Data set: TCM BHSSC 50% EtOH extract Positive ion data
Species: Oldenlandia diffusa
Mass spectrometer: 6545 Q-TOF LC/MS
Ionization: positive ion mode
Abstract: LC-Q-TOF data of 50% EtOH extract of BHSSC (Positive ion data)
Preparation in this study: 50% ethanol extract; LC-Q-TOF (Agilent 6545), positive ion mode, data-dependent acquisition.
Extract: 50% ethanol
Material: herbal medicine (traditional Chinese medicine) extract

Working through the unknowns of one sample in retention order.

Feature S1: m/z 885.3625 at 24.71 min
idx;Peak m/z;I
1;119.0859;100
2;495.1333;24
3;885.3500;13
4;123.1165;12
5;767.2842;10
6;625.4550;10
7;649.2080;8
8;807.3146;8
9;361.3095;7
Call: Small ions: 123.1165 C9H15+, 119.0859 C9H11+. No formula scored well. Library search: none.

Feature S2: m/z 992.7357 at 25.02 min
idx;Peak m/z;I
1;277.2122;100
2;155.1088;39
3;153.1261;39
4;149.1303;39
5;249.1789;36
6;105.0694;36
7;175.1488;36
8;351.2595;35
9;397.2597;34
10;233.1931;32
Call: Tentative composition C57H102NO12+. Confidence 0.51.
Peak assignments: 175.1488 = C13H19+ | 153.1261 = C10H17O+ | 105.0694 = C8H9+

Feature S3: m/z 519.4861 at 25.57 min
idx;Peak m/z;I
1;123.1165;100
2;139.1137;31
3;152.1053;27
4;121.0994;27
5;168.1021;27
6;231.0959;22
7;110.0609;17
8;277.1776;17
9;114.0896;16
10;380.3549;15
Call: Small ions: 123.1165 C9H15+, 110.0609 C6H8NO+. No formula scored well. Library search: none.
